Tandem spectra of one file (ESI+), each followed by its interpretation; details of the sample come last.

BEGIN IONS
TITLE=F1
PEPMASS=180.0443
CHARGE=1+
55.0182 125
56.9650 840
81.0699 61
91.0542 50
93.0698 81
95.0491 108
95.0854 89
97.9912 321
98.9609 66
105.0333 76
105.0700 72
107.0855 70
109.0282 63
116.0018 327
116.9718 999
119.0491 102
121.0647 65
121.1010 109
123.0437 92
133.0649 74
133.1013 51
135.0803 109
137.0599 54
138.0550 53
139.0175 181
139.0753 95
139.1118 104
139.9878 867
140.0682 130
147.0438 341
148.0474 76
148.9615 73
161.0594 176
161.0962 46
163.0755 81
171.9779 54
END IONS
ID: Fragments with one fitting formula: 105.0700 C8H9+, 55.0182 C3H3O+. Retention 6.6 min.

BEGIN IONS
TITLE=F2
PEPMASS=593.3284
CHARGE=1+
55.0545 10 C4H7+
57.0700 14 C4H9+
67.0543 34 C5H7+
81.0699 14 C6H9+
83.0488 9 C5H7O+
83.0854 15 C6H11+
89.0597 16 C4H9O2+
93.0696 12 C7H9+
95.0854 18 C7H11+
97.1012 22 C7H13+
107.0856 19 C8H11+
109.0642 9 C7H9O+
109.1011 66 C8H13+
111.0801 9 C7H11O+
119.0850 13 C9H11+
121.1007 8 C9H13+
123.0413 14 C5H8NaO2+
125.0958 45 C8H13O+
133.1005 9 C10H13+
135.0801 10 C9H11O+
137.0956 9 C9H13O+
147.1164 10 C11H15+
155.1064 10 C9H15O2+
173.1172 22 C9H17O3+
189.1120 31 C9H17O4+
195.0989 102 C9H16NaO3+
211.0941 33 C9H16NaO4+
227.1272 56 C12H19O4+
249.1082 9
383.2402 15 C19H36NaO6+
399.2385 16 C21H35O7+
405.2244 134 C21H34NaO6+
406.2255 11
421.2190 188 C21H34NaO7+
422.2225 20
593.3267 999 precursor
END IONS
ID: Tentative composition C30H50NaO10+. Retention 6.6 min.

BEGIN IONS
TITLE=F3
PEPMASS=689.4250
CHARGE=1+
71.0855 260 C5H11+
81.0698 309 C6H9+
83.0855 327 C6H11+
89.0596 207
93.0698 254 C7H9+
95.0854 360 C7H11+
97.1011 263 C7H13+
107.0855 674 C8H11+
109.1011 424 C8H13+
119.0854 209 C9H11+
121.1011 265 C9H13+
123.1168 222 C9H15+
125.0960 382 C8H13O+
133.1012 203 C10H13+
137.1325 218 C10H17+
139.0753 413 C8H11O2+
149.0957 280 C10H13O+
149.1324 275 C11H17+
153.0908 229 C9H13O2+
155.1428 312 C10H19O+
159.1166 205 C12H15+
163.1114 227 C11H15O+
163.1481 218 C12H19+
187.1115 250 C13H15O+
189.1120 350 C9H17O4+
191.1429 271 C13H19O+
209.1533 277 C13H21O2+
213.1282 275 C15H17O+
227.1258 216
257.1533 901 C17H21O2+
419.2939 259 C29H39O2+
437.3046 233 C29H41O3+
447.2894 348
465.2994 801 C30H41O4+
483.3102 999 C30H43O5+
653.4030 233 C39H57O8+
END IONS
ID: Tentative composition C39H61O10+. Retention 6.6 min.

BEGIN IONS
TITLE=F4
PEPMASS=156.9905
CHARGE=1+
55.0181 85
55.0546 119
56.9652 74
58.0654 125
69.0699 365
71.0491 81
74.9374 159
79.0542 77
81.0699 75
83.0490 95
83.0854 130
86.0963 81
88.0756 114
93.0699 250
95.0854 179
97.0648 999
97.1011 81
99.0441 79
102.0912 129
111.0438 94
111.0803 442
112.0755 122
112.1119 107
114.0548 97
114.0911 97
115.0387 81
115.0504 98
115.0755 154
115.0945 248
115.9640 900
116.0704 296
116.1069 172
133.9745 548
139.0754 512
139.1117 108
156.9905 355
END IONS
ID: No confident match or formula. Retention 6.6 min.

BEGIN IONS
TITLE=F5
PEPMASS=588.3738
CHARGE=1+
55.0545 94 C4H7+
57.0701 70 C4H9+
59.0494 105 C3H7O+
67.0543 324 C5H7+
71.0856 52 C5H11+
81.0699 120 C6H9+
83.0855 145 C6H11+
89.0596 133 C4H9O2+
91.0542 47 C7H7+
93.0699 97 C7H9+
95.0855 109 C7H11+
97.1011 258 C7H13+
107.0854 125 C8H11+
109.1011 721 C8H13+
111.0805 65 C7H11O+
119.0854 91 C9H11+
121.1009 50 C9H13+
125.0960 478 C8H13O+
133.0859 86 C6H13O3+
135.0808 65 C9H11O+
137.0957 71 C9H13O+
153.0909 86 C9H13O2+
155.1067 98 C9H15O2+
171.1012 87 C9H15O3+
173.1172 311 C9H17O3+
189.1120 531 C9H17O4+
227.1275 999 C12H19O4+
228.1306 71
229.1432 55 C12H21O4+
381.2267 302 C21H33O6+
383.2427 514 C21H35O6+
384.2467 66
399.2373 945 C21H35O7+
400.2429 101
553.3369 433 C30H49O9+
554.3416 72
END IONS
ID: Tentative composition C30H54NO10+. Retention 6.6 min.

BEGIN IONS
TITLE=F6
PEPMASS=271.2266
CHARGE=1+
55.0545 146 C4H7+
57.0701 413 C4H9+
62.0602 999
67.0543 151 C5H7+
69.0699 468 C5H9+
71.0492 121 C4H7O+
71.0855 346 C5H11+
79.0542 103 C6H7+
81.0699 400 C6H9+
83.0855 438 C6H11+
85.0647 176 C5H9O+
85.1011 541 C6H13+
93.0700 124 C7H9+
95.0854 620 C7H11+
97.1011 501 C7H13+
99.0805 264 C6H11O+
107.0855 208 C8H11+
109.1011 385 C8H13+
111.1168 223 C8H15+
113.0959 624 C7H13O+
119.0854 123 C9H11+
121.1011 218 C9H13+
123.1167 286 C9H15+
127.1116 96 C8H15O+
133.1011 180 C10H13+
135.1167 165 C10H15+
137.1325 131 C10H17+
147.1165 140 C11H15+
151.1480 99 C11H19+
161.1319 135
217.1949 357 C16H25+
225.2210 159 C15H29O+
230.2480 126
235.2049 211 C16H27O+
255.2315 137
271.2269 729 precursor
END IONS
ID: C16H31O3+; most likely C16H30O3 as [M+H]+. No structure assigned. Class: Fatty Acyls. Retention 6.6 min.
Candidates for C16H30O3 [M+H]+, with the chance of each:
  10-keto palmitic acid, CCCCCCC(=O)CCCCCCCCC(=O)O: 0.30
  not listed: 0.70

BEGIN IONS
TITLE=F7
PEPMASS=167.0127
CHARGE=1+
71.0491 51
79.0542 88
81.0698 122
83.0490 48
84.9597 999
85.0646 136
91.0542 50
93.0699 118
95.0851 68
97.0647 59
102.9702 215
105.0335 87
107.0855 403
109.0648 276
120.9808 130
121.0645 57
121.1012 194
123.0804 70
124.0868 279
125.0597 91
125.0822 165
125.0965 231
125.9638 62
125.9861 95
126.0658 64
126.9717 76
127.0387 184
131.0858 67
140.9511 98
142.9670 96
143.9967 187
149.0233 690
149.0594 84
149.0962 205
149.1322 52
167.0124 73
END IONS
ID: Likely calcium adduct ion: CaC5H7N2O2+. This scan alone may not settle the call. Retention 6.6 min.

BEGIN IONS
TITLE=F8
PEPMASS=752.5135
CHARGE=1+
57.0701 477 C4H9+ from *C(C)(C)C
73.0648 46 C4H9O+
87.0440 312 C4H7O2+
89.0596 999 C4H9O2+ from *CCOCCO
93.0698 38
95.0855 37
107.0855 49 C8H11+
119.0856 35
121.0647 157 C8H9O+
125.0959 58 C8H13O+
130.0863 62
131.0702 101 C6H11O3+
133.0859 676 C6H13O3+ from *CCOCCOCCO
135.0801 47 C9H11O+
147.0803 120 C10H11O+
149.0958 61 C10H13O+
163.1114 42 C11H15O+
165.0909 115 C10H13O2+
167.1065 40 C10H15O2+
175.0963 78 C8H15O4+
177.1122 244 C8H17O4+ from *CCOCCOCCOCCO
189.1118 37
191.1065 53 C12H15O2+
209.1172 51 C12H17O3+
211.1324 30
221.1376 54 C10H21O5+ from *CCOCCOCCOCCOCCO
227.1266 42
233.1897 249 C16H25O+ from *CCOc1ccc(C(C)(C)CC(C)(C)C)cc1
235.1321 31
259.2051 39
277.2158 303 C18H29O2+ from *CCOCCOc1ccc(C(C)(C)CC(C)(C)C)cc1
278.2202 34
321.2415 74 C20H33O3+ from *CCOCCOCCOc1ccc(C(C)(C)CC(C)(C)C)cc1
735.4929 85
752.5130 112 precursor
END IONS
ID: Likely CC(C)(C)CC(C)(C)c1ccc(OCCOCCOCCOCCOCCOCCOCCOCCOCCOCCOCCOCCO)cc1 (C38H70O13, [M+NH4]+). Class: Benzene and substituted derivatives. Retention 6.6 min.
Candidates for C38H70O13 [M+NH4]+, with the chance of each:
  CC(C)(C)CC(C)(C)c1ccc(OCCOCCOCCOCCOCCOCCOCCOCCOCCOCCOCCOCCO)cc1: 0.74
  CCCCCCCCc1ccc(OCCOCCOCCOCCOCCOCCOCCOCCOCCOCCOCCOCCO)cc1: 0.04
  not listed: 0.22

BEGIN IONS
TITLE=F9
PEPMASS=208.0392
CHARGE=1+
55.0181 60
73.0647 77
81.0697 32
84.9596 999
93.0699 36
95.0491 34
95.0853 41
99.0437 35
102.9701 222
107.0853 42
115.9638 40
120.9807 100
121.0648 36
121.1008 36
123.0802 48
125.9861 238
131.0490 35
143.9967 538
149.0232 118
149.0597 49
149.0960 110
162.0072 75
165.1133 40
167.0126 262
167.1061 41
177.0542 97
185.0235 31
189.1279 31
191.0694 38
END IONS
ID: Likely calcium adduct ion: CaC7H10N3O2+. This scan alone may not settle the call. Retention 6.6 min.

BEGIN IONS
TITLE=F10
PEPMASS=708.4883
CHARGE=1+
57.0701 469 C4H9+
81.0699 59 C6H9+
83.0853 58 C6H11+
87.0440 262 C4H7O2+
89.0596 999 C4H9O2+
93.0696 60 C7H9+
95.0854 67 C7H11+
97.1012 69 C7H13+
107.0853 104 C8H11+
109.1012 72 C8H13+
111.0806 50 C7H11O+
119.0856 72 C9H11+
121.0646 149 C8H9O+
121.1008 57 C9H13+
125.0960 119 C8H13O+
131.0704 84 C6H11O3+
133.0858 646 C6H13O3+
135.0802 59 C9H11O+
147.0803 129 C10H11O+
149.0961 83 C10H13O+
153.0906 50 C9H13O2+
159.1164 51 C12H15+
163.1118 65 C11H15O+
165.0910 149 C10H13O2+
167.1064 74 C10H15O2+
175.0964 71 C8H15O4+
177.1122 227 C8H17O4+
189.1122 72 C9H17O4+
191.1053 58
227.1266 111 C12H19O4+
233.1897 267 C16H25O+
277.2158 334 C18H29O2+
321.2441 74
365.1344 48
691.4700 108
708.4841 124 precursor
END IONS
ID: Tentatively Octoxynol-11, CC(C)(C)CC(C)(C)c1ccc(OCCOCCOCCOCCOCCOCCOCCOCCOCCOCCOCCO)cc1 (C36H66O12, [M+NH4]+). Class: Benzene and substituted derivatives. Retention 6.7 min.
Candidates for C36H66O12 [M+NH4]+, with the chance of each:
  Octoxynol-11, CC(C)(C)CC(C)(C)c1ccc(OCCOCCOCCOCCOCCOCCOCCOCCOCCOCCOCCO)cc1: 0.62
  CCCCCCCCc1ccc(OCCOCCOCCOCCOCCOCCOCCOCCOCCOCCOCCO)cc1: 0.03
  not listed: 0.35

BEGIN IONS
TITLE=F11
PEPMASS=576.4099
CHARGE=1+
57.0701 498 C4H9+
87.0440 136 C4H7O2+
89.0596 999 C4H9O2+
93.0698 33
121.0646 245 C8H9O+
130.0862 43
131.0701 57 C6H11O3+
133.0858 697 C6H13O3+
147.0803 115 C10H11O+
149.0960 49 C10H13O+
165.0909 224 C10H13O2+
177.1121 237 C8H17O4+
191.1060 36
209.1171 78 C12H17O3+
221.1380 43 C10H21O5+
233.1897 278 C16H25O+
277.2159 405 C18H29O2+
278.2192 38
321.2421 77
447.2583 160 C22H39O9+
559.3837 325 C30H55O9+
560.3861 55
576.4128 135 precursor
END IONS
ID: Tentatively Anapoe-X-114, CC(C)(C)CC(C)(C)c1ccc(OCCOCCOCCOCCOCCOCCOCCOCCO)cc1 (C30H54O9, [M+NH4]+). Retention 6.7 min.
Candidates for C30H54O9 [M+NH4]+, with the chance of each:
  Anapoe-X-114, CC(C)(C)CC(C)(C)c1ccc(OCCOCCOCCOCCOCCOCCOCCOCCO)cc1: 0.54
  CCCCCCCCc1ccc(OCCOCCOCCOCCOCCOCCOCCOCCO)cc1: 0.11
  not listed: 0.35

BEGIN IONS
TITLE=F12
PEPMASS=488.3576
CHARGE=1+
57.0701 509 C4H9+ from *C(C)(C)C
59.0494 94 C3H7O+
81.0698 37
83.0854 41 C6H11+
87.0440 72 C4H7O2+
89.0596 999
91.0541 34
93.0699 185 C7H9+
95.0853 45 C7H11+
107.0702 32
107.0854 61 C8H11+
111.0804 56 C7H11O+
119.0857 32
121.0647 464 C8H9O+
125.0958 40
130.0863 45
133.0858 700
147.0804 118 C10H11O+
149.0960 53 C10H13O+
163.1124 33
165.0909 445 C10H13O2+
167.1064 46 C10H15O2+
177.1120 229
191.1065 33
209.1170 144 C12H17O3+
233.1898 246 C16H25O+ from *CCOc1ccc(C(C)(C)CC(C)(C)C)cc1
271.1537 44 C14H23O5+
277.2159 365
278.2187 53
315.1801 40
321.2419 55
359.2060 710 C18H31O7+ from *c1ccc(OCCOCCOCCOCCOCCOCCO)cc1
360.2083 78
471.3315 569 C26H47O7+
472.3346 101
488.3633 88 precursor
END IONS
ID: Likely CC(C)(C)CC(C)(C)c1ccc(OCCOCCOCCOCCOCCOCCO)cc1 (C26H46O7, [M+NH4]+). Class: Benzene and substituted derivatives. Retention 6.7 min.
Candidates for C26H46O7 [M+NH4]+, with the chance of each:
  CC(C)(C)CC(C)(C)c1ccc(OCCOCCOCCOCCOCCOCCO)cc1: 0.78
  not listed: 0.22

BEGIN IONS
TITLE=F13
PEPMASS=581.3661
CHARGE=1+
55.0546 21 C4H7+
69.0699 25 C5H9+
71.0491 33 C4H7O+
81.0698 42 C6H9+
83.0855 31 C6H11+
93.0698 33 C7H9+
95.0854 34 C7H11+
97.1010 19 C7H13+
105.0701 36 C8H9+
107.0854 54 C8H11+
109.1011 72 C8H13+
119.0853 35 C9H11+
121.0649 23 C8H9O+
121.1009 31 C9H13+
125.0960 40 C8H13O+
127.1116 87 C8H15O+
133.1010 24 C10H13+
135.1166 23 C10H15+
145.1009 22 C11H13+
147.1168 32 C11H15+
161.1319 69 C12H17+
184.0726 30 C9H12O4+•
189.1119 19 C9H17O4+
213.1275 22 C15H17O+
215.1430 25 C15H19O+
229.1585 27 C16H21O+
239.1432 21 C17H19O+
281.1901 31 C20H25O+
303.2119 30
321.2216 22
389.2829 47
407.2931 35 C28H39O2+
495.3114 20
563.3725 112
564.3732 24
581.3671 999 precursor
END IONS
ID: Ion formula C30H54NaO9+; adduct and structure open. This ion alone may not settle the call. Retention 6.7 min.

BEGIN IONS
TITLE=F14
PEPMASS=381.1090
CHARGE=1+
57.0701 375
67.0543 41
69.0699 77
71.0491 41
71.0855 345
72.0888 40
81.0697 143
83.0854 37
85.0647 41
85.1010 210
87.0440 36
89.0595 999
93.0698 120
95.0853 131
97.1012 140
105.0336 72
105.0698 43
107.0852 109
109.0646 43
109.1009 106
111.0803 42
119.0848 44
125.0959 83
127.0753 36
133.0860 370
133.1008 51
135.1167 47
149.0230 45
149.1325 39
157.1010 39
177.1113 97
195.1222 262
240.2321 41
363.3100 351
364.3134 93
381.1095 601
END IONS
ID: Fragments with one fitting formula: 133.1008 C10H13+, 133.0860 C6H13O3+, 125.0959 C8H13O+, 109.1009 C8H13+, 107.0852 C8H11+, 97.1012 C7H13+, 95.0853 C7H11+, 93.0698 C7H9+, 89.0595 C4H9O2+, 85.1010 C6H13+, 81.0697 C6H9+, 71.0855 C5H11+, 69.0699 C5H9+, 57.0701 C4H9+. Often a marker: 133.0860 (polyethylene glycol unit), 89.0595 (polyethylene glycol unit); isomers are possible. Tentative formulas, best first: C19H22ClO6+ (89% of fragment height). Retention 6.7 min.

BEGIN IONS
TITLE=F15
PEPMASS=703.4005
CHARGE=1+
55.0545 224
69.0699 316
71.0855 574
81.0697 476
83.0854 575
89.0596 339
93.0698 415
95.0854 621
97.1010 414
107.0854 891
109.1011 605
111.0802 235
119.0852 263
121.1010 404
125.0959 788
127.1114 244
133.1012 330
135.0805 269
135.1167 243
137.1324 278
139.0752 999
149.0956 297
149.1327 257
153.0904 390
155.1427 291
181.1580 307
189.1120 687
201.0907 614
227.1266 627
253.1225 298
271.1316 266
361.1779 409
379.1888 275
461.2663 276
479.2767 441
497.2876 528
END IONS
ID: Fragments with one fitting formula: 155.1427 C10H19O+, 149.1327 C11H17+, 149.0956 C10H13O+, 137.1324 C10H17+, 135.1167 C10H15+, 135.0805 C9H11O+, 133.1012 C10H13+, 127.1114 C8H15O+, 125.0959 C8H13O+, 121.1010 C9H13+, 119.0852 C9H11+, 111.0802 C7H11O+, 109.1011 C8H13+, 107.0854 C8H11+, 97.1010 C7H13+, 95.0854 C7H11+, 93.0698 C7H9+, 89.0596 C4H9O2+, 83.0854 C6H11+, 81.0697 C6H9+, 71.0855 C5H11+, 69.0699 C5H9+, 55.0545 C4H7+. Often a marker: 89.0596 (polyethylene glycol unit); isomers are possible. Tentative formulas, best first: C37H60NaO11+ (95% of fragment height). Retention 6.7 min.

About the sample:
Source given for the study: built environment
MS platform: Q Exactive
Surface location: floor_lab
Method: C18 positive ESI Q Exactive Plus
Material: cloth surface swab
Extract: 50% ethanol
Setting: research building
Dataset: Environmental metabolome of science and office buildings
